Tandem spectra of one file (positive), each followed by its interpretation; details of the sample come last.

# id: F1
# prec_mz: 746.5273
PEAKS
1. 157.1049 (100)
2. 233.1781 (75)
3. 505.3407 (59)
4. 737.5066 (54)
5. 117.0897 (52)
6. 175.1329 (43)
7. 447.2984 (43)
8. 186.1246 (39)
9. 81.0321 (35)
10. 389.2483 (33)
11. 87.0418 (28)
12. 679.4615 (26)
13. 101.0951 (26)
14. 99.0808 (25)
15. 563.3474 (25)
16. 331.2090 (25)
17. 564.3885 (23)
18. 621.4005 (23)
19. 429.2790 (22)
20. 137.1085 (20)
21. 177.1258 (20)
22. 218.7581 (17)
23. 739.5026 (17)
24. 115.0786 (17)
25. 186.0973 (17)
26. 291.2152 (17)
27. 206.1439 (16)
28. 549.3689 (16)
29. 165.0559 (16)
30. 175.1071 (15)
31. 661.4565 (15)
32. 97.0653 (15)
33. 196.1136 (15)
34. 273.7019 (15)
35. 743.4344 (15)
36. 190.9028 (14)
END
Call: Fragments with one fitting formula: 99.0808 C6H11O+, 97.0653 C6H9O+. It comes off at 495 s.

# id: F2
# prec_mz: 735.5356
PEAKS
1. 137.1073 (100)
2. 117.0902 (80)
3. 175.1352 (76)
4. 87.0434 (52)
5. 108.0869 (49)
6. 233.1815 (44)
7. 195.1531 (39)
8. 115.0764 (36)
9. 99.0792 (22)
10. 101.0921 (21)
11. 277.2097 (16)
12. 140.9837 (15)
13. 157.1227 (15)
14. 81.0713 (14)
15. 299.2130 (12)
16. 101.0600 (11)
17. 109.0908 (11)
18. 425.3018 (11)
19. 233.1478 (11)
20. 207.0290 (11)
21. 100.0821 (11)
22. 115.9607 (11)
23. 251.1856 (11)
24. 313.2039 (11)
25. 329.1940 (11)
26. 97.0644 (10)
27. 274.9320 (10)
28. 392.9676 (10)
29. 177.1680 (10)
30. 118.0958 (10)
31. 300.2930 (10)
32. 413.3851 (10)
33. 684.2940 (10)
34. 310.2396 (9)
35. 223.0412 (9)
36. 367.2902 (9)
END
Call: Fragments with one fitting formula: 157.1227 C9H17O2+, 137.1073 C8H13N2+, 101.0600 C5H9O2+. It comes off at 496 s.

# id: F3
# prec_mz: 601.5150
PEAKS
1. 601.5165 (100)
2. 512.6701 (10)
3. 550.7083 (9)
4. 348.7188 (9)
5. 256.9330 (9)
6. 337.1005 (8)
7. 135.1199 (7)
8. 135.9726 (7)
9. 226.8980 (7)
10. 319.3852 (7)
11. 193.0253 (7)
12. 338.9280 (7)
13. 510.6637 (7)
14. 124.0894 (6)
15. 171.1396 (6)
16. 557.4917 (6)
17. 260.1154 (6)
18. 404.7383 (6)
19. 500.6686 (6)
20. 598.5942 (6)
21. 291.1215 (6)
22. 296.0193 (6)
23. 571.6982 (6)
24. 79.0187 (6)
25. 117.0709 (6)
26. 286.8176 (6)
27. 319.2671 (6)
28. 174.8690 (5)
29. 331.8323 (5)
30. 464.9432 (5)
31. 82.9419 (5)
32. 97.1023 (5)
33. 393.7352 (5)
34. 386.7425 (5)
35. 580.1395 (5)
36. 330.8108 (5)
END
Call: Tentative composition C37H70NaO4+. Another ion of the same compound would help confirm this. It comes off at 499 s.

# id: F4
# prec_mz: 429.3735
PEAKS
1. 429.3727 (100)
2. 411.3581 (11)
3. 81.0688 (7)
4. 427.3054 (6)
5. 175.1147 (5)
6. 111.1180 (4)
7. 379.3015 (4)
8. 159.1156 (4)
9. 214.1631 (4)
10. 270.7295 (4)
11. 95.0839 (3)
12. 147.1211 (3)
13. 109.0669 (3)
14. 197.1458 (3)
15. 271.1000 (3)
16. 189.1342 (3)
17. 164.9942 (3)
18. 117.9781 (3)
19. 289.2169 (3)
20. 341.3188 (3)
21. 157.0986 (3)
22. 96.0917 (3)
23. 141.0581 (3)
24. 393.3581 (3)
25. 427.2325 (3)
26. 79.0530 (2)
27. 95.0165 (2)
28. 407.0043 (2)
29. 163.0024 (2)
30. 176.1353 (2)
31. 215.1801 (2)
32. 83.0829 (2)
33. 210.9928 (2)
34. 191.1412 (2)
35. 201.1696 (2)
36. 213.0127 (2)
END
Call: Tentative composition C29H49O2+. It comes off at 500 s.

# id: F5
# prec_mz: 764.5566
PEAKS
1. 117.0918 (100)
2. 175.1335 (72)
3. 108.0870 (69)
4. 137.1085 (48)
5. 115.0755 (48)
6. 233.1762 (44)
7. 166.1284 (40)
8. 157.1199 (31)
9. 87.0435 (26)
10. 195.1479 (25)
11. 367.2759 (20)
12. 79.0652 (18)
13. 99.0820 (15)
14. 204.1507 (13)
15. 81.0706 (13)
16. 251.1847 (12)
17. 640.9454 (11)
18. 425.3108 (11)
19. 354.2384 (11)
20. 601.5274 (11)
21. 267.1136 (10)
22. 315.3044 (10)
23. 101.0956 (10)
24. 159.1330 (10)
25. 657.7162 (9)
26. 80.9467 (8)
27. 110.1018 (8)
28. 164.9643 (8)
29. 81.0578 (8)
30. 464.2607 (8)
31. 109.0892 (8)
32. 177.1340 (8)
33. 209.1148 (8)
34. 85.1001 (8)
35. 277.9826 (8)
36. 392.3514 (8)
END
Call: Fragments with one fitting formula: 117.0918 C6H13O2+, 115.0755 C6H11O2+, 87.0435 C4H7O2+, 81.0706 C6H9+. It comes off at 506 s.

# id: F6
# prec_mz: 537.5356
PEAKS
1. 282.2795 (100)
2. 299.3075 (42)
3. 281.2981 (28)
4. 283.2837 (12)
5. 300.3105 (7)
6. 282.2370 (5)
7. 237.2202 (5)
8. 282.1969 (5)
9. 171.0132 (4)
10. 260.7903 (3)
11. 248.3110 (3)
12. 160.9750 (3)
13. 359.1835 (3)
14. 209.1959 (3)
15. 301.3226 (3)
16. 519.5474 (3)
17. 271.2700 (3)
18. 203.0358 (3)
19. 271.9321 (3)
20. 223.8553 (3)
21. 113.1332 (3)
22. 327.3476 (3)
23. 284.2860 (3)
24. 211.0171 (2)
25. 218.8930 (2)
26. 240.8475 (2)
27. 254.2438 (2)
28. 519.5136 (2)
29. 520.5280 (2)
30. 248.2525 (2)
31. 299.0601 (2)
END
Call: Ion C34H69N2O2+, likely [M+H]+ of C34H68N2O2; structure open. A better scan would help confirm this. It comes off at 507 s.
Assigned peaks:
- 299.3075 C18H39N2O+
- 282.2795 C18H36NO+
Ranked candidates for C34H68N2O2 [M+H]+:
- N-[2-(hexadecanoylamino)ethyl]hexadecanamide, CCCCCCCCCCCCCCCC(=O)NCCNC(=O)CCCCCCCCCCCCCCC: 0.20
- 2-hexyl-N-[2-(2-hexyldecanoylamino)ethyl]decanamide, CCCCCCCCC(CCCCCC)C(=O)NCCNC(=O)C(CCCCCC)CCCCCCCC: 0.06
- other: 0.74

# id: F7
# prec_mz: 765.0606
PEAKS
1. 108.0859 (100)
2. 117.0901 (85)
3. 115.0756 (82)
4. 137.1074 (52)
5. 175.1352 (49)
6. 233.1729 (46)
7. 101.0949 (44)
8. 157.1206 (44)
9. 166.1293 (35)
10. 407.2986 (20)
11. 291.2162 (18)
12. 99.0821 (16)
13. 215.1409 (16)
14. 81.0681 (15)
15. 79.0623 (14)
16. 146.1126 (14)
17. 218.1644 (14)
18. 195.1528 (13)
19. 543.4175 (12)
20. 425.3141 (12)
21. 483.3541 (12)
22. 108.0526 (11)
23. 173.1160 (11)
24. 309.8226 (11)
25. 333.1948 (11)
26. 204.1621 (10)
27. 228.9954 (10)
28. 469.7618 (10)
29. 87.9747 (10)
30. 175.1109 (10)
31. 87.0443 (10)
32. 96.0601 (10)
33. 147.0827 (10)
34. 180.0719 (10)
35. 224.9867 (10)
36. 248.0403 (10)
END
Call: Fragments with one fitting formula: 137.1074 C8H13N2+, 115.0756 C6H11O2+, 87.0443 C4H7O2+. It comes off at 507 s.

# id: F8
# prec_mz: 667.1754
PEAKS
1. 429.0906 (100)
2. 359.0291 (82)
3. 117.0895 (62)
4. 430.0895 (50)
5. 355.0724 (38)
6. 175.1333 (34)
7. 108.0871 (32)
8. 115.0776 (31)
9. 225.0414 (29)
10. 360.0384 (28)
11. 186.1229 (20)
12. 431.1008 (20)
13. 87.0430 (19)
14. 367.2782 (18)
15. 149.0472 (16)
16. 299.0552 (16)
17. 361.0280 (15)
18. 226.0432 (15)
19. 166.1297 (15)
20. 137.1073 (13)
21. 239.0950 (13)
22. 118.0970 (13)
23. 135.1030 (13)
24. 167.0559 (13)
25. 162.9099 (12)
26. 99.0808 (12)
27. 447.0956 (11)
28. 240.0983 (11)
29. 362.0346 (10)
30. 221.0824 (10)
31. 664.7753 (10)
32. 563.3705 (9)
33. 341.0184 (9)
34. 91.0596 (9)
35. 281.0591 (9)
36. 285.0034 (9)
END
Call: Reads as siloxane background ion. A better scan would help confirm this. It comes off at 509 s.

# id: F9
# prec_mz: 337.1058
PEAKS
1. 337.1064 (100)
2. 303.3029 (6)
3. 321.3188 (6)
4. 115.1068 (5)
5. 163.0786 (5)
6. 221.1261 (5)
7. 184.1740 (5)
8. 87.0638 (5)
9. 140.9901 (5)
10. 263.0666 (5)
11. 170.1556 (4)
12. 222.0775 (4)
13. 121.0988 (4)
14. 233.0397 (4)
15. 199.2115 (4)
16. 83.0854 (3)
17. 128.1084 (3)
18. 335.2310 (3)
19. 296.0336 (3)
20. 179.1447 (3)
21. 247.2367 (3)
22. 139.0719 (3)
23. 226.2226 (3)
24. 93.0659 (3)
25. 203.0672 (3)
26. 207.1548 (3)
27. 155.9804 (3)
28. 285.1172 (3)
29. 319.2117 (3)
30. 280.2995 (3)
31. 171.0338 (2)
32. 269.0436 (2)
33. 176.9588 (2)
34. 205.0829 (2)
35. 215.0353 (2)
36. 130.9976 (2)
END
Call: Tentative composition C18H18NaO5+. A better scan would help confirm this. It comes off at 513 s.

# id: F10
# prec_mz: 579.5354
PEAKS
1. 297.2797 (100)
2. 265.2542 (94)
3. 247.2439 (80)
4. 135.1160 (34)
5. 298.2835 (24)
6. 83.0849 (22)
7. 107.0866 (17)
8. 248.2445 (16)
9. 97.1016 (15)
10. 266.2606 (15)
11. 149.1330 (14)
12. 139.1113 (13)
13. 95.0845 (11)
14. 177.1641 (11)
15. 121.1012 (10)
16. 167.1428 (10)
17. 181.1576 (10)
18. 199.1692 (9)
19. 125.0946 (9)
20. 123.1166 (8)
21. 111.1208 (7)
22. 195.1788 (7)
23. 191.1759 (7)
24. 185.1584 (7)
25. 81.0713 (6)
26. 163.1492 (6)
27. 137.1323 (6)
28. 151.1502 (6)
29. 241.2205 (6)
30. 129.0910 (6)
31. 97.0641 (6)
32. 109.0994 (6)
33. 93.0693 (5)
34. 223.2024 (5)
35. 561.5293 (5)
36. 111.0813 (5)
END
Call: Tentative composition C37H71O4+. It comes off at 515 s.
Assigned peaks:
- 297.2797 C19H37O2+
- 265.2542 C18H33O+
- 199.1692 C12H23O2+
- 177.1641 C13H21+
- 167.1428 C11H19O+
- 163.1492 C12H19+
- 149.1330 C11H17+
- 139.1113 C9H15O+
- 137.1323 C10H17+
- 129.0910 C7H13O2+
- 123.1166 C9H15+
- 121.1012 C9H13+
- 111.0813 C7H11O+
- 107.0866 C8H11+
- 97.1016 C7H13+
- 97.0641 C6H9O+
- 93.0693 C7H9+
- 83.0849 C6H11+

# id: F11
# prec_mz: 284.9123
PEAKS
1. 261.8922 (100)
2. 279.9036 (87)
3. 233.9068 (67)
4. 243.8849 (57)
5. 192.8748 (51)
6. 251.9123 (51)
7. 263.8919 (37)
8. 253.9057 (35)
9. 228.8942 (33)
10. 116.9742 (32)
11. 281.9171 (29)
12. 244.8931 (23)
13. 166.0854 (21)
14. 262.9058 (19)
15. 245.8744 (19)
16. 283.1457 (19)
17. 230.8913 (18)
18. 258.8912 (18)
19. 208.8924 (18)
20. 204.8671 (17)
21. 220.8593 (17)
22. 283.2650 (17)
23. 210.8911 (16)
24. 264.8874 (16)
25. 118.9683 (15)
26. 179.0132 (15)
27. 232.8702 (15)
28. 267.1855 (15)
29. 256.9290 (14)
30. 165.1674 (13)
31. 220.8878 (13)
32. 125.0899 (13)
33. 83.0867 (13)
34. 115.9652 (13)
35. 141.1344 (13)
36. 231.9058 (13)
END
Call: Reads as inorganic or metal-containing ion. It comes off at 518 s.

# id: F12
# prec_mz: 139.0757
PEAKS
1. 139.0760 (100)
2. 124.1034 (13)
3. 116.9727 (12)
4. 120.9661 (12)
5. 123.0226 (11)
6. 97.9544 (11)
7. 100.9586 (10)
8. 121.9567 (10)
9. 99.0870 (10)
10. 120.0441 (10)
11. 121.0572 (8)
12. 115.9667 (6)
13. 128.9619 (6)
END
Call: Tentative composition C8H11O2+. It comes off at 518 s.

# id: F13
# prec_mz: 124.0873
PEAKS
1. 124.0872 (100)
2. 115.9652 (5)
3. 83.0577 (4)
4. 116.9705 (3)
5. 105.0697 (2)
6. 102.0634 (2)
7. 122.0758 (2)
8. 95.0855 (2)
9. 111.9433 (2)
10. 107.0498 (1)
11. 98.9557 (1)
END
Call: Tentative composition C6H10N3+. It comes off at 520 s.

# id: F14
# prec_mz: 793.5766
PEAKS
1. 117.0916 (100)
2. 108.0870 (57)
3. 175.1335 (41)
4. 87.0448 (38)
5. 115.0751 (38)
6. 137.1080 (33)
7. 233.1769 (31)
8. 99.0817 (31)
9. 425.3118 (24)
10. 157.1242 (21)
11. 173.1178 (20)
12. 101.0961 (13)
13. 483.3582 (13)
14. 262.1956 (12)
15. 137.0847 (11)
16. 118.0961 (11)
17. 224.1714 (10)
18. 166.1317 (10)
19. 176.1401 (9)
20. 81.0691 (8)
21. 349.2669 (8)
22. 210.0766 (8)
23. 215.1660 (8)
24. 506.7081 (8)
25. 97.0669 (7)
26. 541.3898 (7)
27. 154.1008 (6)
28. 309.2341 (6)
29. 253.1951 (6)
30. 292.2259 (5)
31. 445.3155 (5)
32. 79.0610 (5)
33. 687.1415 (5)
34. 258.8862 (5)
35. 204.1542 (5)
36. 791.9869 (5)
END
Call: Fragments with one fitting formula: 173.1178 C9H17O3+, 137.1080 C8H13N2+, 117.0916 C6H13O2+, 87.0448 C4H7O2+. It comes off at 520 s.

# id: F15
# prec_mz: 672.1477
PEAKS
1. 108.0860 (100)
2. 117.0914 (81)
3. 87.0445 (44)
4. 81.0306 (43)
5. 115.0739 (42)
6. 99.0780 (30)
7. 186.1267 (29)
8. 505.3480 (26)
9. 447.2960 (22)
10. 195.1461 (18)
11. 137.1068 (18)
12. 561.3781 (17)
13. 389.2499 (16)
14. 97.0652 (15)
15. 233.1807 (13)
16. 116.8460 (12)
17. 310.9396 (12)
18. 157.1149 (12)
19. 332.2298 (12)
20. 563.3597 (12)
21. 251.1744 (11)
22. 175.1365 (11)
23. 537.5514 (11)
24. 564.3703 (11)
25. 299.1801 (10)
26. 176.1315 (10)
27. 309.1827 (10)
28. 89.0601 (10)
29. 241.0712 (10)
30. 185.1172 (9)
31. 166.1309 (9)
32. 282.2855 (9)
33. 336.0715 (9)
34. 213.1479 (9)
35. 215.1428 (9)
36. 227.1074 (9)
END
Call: Fragments with one fitting formula: 117.0914 C6H13O2+, 97.0652 C6H9O+, 89.0601 C4H9O2+, 87.0445 C4H7O2+. It comes off at 521 s.

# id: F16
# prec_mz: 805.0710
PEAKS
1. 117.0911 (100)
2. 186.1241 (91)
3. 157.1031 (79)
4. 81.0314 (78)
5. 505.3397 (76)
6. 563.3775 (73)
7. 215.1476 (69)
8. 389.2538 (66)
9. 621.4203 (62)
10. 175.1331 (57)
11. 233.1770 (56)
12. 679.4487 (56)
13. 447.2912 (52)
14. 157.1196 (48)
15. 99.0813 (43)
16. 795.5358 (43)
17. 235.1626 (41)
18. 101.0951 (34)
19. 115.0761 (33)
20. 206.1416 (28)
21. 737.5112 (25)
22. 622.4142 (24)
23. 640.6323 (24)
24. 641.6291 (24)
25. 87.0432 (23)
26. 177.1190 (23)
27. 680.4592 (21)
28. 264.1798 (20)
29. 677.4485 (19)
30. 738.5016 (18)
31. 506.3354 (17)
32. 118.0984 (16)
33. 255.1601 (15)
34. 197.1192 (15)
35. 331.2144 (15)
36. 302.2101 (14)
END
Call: Fragments with one fitting formula: 118.0984 C4H12N3O+, 117.0911 C6H13O2+, 115.0761 C6H11O2+, 99.0813 C6H11O+. It comes off at 521 s.

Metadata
Organism or sample type: Homo sapiens
Acquired on: maXis
Preparation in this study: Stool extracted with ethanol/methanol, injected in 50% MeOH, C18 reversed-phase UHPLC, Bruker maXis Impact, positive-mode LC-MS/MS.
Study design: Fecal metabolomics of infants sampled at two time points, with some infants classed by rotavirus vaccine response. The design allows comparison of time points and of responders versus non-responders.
This injection: material: stool; extract: ethanol extraction; recent antibiotic use: <6 months; clinical group: rotavirus vaccine responder
Title: CMI - UVA Fecal Metabolomics 10.11.2018
